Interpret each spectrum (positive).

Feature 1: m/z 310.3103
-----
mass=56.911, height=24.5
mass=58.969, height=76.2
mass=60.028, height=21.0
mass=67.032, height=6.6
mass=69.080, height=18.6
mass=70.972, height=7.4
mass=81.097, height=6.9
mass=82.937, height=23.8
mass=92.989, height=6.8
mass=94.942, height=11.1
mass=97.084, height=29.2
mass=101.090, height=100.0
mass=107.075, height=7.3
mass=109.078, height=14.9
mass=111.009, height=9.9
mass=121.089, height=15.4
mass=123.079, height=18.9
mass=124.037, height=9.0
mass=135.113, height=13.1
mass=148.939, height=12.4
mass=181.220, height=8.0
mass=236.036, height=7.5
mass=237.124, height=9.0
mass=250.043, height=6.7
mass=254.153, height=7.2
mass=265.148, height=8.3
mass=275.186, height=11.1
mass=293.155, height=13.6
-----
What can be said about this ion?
No confident formula. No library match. tR 53.9 min.

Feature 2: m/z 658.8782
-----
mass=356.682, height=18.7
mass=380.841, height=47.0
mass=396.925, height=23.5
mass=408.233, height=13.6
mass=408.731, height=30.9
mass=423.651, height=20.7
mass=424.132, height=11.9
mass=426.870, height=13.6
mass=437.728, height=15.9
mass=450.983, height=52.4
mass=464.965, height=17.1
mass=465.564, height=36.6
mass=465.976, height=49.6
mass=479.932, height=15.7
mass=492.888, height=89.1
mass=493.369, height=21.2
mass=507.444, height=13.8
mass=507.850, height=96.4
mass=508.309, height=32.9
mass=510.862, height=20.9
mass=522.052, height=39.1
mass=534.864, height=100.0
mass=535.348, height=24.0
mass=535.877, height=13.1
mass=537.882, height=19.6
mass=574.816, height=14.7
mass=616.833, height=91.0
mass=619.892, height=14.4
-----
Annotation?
Likely inorganic or metal-containing ion. tR 53.9 min.

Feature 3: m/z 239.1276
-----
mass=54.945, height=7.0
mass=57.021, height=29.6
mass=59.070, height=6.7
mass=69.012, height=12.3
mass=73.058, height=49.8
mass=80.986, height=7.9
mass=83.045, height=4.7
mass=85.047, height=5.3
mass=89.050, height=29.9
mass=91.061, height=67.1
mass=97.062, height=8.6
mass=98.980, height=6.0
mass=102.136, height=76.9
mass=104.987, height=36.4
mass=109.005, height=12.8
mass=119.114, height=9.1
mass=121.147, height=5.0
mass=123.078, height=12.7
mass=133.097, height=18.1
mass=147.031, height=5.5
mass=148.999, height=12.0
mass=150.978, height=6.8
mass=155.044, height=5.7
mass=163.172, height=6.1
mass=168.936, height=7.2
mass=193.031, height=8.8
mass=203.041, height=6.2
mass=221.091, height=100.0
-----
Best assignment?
No confident formula. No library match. tR 53.9 min.

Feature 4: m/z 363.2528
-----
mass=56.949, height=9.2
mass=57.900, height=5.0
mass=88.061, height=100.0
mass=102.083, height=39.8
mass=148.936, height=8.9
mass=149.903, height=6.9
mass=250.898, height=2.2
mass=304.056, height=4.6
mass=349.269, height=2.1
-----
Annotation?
Composition C22H35O4+; not identified further. A better scan would help confirm this. Much of the strong signal is not assigned to this ion. tR 53.9 min.

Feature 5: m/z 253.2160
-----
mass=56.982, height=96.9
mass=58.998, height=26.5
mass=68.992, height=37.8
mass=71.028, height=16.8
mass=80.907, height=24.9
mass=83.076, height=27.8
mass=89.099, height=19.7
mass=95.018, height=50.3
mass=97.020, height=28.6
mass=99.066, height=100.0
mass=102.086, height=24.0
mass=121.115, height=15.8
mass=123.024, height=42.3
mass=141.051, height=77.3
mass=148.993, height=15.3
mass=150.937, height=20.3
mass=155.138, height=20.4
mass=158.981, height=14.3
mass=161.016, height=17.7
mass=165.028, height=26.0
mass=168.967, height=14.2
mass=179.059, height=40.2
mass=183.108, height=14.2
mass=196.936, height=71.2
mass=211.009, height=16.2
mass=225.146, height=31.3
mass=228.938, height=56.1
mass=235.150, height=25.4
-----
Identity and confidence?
No confident formula. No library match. tR 53.9 min.

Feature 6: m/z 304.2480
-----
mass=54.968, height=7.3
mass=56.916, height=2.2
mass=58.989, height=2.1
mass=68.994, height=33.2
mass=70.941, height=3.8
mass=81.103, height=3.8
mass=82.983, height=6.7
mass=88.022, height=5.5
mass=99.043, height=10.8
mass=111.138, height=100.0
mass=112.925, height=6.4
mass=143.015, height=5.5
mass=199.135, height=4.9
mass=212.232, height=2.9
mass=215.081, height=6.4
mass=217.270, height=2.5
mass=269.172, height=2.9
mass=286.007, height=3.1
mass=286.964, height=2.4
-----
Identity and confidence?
Tentative composition C16H34NO4+. A better scan would help confirm this. Much of the strong signal is not assigned to this ion. tR 53.9 min.

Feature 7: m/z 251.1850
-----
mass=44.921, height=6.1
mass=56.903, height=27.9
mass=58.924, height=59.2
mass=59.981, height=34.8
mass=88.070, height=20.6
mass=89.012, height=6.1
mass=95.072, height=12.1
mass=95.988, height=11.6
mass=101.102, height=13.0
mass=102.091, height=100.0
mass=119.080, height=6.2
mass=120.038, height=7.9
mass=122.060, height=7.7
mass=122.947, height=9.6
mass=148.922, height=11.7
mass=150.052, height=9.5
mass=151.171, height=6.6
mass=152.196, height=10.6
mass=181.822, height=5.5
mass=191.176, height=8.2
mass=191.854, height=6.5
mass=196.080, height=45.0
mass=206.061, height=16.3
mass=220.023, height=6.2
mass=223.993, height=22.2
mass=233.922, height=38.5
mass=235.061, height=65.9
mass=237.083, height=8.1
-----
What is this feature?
Tentative composition C12H27O5+. Another ion of the same compound would help confirm this. Much of the strong signal is not assigned to this ion. tR 53.9 min.

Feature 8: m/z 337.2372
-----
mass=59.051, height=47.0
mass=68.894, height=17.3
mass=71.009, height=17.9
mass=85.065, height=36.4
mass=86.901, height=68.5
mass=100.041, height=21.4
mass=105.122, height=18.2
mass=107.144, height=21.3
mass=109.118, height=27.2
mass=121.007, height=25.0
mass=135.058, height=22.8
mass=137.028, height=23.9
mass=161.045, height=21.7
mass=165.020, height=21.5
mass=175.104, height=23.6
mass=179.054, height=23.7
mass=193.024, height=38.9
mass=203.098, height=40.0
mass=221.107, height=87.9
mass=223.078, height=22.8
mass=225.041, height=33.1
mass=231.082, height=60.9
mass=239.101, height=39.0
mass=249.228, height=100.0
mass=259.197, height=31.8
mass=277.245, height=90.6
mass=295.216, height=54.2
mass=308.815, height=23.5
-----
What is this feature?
Tentative composition C20H33O4+. Much of the strong signal is not assigned to this ion. tR 53.9 min.

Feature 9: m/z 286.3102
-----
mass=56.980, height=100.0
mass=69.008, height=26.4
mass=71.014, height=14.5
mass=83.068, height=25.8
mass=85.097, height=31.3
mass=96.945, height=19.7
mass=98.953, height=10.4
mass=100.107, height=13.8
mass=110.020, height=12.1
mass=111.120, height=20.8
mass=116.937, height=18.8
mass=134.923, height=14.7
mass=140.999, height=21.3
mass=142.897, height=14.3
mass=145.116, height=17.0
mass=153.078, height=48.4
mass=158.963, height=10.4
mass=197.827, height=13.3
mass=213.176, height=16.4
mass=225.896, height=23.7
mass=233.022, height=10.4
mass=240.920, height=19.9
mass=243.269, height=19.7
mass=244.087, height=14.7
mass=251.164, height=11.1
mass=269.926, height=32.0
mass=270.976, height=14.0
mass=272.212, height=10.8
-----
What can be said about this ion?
No confident formula. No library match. tR 53.9 min.

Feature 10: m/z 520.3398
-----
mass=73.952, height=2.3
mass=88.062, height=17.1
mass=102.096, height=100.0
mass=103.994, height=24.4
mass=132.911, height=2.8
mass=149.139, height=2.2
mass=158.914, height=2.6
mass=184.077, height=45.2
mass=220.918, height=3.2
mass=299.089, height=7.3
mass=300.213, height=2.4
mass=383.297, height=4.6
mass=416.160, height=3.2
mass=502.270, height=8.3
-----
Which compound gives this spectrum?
Tentative composition C26H51NO7P+. Much of the strong signal is not assigned to this ion. tR 53.9 min.

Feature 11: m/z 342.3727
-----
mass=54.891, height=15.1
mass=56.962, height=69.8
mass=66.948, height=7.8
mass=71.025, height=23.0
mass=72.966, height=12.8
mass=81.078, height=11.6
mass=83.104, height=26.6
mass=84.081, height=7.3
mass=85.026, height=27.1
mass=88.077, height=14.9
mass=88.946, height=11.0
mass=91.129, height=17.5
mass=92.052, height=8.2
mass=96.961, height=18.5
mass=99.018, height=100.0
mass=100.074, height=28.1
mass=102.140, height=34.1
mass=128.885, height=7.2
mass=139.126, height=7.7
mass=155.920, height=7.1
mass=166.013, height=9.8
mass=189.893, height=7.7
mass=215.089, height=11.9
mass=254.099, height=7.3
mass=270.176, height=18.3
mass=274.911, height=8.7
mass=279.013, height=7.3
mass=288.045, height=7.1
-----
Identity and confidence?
No confident formula. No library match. tR 53.9 min.

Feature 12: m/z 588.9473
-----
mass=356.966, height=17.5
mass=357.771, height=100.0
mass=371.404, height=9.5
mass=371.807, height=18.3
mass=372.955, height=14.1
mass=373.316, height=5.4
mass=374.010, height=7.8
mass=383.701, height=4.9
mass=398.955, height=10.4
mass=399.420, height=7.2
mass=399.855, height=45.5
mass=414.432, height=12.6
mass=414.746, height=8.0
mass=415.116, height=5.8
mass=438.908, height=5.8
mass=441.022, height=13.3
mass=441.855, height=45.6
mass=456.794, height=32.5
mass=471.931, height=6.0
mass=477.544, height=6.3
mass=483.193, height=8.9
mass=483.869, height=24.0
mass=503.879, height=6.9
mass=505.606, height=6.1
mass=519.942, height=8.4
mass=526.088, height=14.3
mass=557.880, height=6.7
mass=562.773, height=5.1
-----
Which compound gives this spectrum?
Likely inorganic or metal-containing ion. tR 53.9 min.

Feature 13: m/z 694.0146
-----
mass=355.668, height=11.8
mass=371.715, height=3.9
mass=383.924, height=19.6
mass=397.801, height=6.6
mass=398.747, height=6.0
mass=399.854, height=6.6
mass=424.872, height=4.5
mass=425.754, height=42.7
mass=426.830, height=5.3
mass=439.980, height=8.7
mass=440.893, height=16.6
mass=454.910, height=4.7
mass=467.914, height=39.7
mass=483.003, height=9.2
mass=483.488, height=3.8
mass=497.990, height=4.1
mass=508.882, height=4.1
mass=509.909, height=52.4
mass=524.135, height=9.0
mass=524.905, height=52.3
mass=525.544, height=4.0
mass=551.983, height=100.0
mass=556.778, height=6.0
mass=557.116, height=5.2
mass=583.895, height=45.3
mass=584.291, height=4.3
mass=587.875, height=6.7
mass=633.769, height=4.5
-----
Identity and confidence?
Likely inorganic or metal-containing ion. tR 53.9 min.

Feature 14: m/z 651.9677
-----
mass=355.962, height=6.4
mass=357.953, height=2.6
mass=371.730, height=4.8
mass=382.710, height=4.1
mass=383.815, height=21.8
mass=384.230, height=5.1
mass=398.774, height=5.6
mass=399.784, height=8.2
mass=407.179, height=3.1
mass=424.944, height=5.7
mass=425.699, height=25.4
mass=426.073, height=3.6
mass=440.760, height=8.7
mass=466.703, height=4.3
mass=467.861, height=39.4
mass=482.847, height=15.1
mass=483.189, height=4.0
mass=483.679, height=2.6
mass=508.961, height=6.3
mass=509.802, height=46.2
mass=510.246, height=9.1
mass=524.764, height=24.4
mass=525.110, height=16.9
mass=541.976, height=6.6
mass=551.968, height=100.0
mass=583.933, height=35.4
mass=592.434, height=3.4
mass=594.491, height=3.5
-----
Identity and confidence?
Likely inorganic or metal-containing ion. tR 53.9 min.

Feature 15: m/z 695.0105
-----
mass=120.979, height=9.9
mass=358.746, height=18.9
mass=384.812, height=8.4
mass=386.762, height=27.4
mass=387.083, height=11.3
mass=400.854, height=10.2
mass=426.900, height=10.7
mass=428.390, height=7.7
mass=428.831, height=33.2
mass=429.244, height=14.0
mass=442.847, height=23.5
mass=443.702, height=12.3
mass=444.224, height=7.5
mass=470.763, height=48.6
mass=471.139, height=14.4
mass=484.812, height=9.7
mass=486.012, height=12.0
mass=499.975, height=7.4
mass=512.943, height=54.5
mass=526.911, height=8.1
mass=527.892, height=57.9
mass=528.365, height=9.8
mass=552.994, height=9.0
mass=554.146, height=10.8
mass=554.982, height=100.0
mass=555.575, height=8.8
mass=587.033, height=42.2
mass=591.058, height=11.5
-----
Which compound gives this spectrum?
Likely inorganic or metal-containing ion. tR 53.9 min.

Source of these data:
Source: Homo sapiens
Mass spectrometer: Orbitrap Eclipse
Material: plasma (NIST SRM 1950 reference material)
Method: MS/MS in quadrupole linear ion trap
Study: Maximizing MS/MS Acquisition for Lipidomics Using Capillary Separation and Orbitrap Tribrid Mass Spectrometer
